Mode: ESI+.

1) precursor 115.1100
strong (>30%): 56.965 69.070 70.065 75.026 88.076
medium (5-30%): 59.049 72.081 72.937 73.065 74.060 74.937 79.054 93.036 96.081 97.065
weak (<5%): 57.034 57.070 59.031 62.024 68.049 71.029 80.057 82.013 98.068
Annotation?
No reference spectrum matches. Formula: undetermined. Small ions: 73.065 C4H9O+, 72.081 C4H10N+, 70.065 C4H8N+, 69.070 C5H9+, 59.049 C3H7O+. Commonly read as 70.065 (proline immonium), though other structures fit. Observed at 10 s.

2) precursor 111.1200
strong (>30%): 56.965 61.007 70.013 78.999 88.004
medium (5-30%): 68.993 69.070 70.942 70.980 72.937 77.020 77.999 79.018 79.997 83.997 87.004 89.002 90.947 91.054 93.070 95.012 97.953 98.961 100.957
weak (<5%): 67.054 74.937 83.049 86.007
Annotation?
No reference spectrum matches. Formula: undetermined. Observed at 10 s.

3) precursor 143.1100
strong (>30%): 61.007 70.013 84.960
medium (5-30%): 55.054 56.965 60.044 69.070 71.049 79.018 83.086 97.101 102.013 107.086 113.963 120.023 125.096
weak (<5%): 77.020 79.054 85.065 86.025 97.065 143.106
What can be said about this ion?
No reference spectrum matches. Formula: undetermined. Observed at 11 s.

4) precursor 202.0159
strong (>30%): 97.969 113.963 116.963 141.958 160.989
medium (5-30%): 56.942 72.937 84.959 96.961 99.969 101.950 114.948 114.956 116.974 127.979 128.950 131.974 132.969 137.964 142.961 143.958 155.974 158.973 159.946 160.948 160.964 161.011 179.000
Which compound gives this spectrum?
Likely inorganic or metal-containing ion. Observed at 21 s.

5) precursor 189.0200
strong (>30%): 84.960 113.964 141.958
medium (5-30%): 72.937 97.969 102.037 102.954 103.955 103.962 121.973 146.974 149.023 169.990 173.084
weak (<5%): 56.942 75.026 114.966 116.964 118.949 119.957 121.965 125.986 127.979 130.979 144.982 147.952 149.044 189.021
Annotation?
Likely inorganic or metal-containing ion. Observed at 27 s.

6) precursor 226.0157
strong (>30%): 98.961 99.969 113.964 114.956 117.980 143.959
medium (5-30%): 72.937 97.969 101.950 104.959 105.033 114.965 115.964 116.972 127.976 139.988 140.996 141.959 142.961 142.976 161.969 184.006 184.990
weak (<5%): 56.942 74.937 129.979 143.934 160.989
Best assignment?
Likely inorganic or metal-containing ion. Observed at 28 s.

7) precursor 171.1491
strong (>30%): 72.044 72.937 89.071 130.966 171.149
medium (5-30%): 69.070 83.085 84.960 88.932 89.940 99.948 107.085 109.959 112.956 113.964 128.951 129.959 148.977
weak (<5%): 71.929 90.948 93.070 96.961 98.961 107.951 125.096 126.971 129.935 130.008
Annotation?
Ion formula C9H19N2O+; adduct and structure open. Some main peaks are unassigned, so the spectrum may be mixed. Observed at 35 s.

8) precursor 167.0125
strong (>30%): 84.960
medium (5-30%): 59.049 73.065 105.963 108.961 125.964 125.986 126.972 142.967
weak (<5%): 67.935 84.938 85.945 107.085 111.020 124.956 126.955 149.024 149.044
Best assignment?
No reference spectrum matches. Formula: undetermined. Small ions: 59.049 C3H7O+. Observed at 47 s.

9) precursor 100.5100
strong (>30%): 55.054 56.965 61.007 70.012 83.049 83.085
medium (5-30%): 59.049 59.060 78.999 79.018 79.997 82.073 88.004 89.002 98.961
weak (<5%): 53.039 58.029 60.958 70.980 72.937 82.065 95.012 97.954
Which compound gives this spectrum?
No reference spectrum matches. Formula: undetermined. Observed at 48 s.

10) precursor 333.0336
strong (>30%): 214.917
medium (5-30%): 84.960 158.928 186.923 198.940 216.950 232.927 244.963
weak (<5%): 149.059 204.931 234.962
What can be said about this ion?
Likely inorganic or metal-containing ion. Observed at 59 s.

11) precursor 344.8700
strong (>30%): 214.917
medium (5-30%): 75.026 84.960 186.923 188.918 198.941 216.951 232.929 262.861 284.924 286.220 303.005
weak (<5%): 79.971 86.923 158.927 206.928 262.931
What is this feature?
Likely inorganic or metal-containing ion. Observed at 59 s.

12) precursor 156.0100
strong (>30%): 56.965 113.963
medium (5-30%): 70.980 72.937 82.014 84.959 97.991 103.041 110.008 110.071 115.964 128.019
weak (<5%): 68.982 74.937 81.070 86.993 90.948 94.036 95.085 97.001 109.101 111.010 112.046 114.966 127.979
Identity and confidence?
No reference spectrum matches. Formula: undetermined. Neutral losses: C3H6 to 113.963. Observed at 61 s.

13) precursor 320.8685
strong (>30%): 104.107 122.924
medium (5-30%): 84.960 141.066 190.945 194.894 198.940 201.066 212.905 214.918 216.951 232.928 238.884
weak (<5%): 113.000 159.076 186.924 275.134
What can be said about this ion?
Likely inorganic or metal-containing ion. Observed at 63 s.

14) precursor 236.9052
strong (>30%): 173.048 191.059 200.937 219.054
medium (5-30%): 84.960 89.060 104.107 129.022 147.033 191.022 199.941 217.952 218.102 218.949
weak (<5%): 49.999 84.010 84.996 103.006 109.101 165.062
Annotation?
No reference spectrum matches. Formula: undetermined. Observed at 63 s.

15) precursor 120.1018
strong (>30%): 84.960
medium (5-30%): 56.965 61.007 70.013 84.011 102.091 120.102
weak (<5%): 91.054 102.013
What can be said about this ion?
Best ion formula, uncertain: C5H14NO2+. Some main peaks are unassigned, so the spectrum may be mixed. Observed at 64 s.

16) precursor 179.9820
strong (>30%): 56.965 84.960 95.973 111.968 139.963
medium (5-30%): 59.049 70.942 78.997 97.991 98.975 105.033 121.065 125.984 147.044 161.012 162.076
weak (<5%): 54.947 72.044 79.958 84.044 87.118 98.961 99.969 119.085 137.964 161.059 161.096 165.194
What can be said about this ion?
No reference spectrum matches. Formula: undetermined. Observed at 66 s.

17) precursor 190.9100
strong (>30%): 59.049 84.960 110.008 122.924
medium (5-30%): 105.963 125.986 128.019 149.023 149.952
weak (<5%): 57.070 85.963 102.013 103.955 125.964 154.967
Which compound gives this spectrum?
Likely inorganic or metal-containing ion. Observed at 67 s.

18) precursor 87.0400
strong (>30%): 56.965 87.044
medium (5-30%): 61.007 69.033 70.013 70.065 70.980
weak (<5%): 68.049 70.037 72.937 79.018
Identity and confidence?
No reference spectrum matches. Formula: undetermined. Neutral losses: NH3 to 70.013. Observed at 68 s.

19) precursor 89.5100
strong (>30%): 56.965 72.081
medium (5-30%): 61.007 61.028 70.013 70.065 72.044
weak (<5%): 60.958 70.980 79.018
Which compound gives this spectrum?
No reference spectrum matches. Formula: undetermined. Observed at 69 s.

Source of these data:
Organisms in the study include: Bacteria, Fungi
Instrument: Q Exactive Plus
Material: wood shavings extract
Method: reverse phase LC-MS/MS, Q Exactive Plus
Extract: 50% methanol soak
Study: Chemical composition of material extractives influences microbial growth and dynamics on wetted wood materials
Tags: metabolomics, built environment, wood
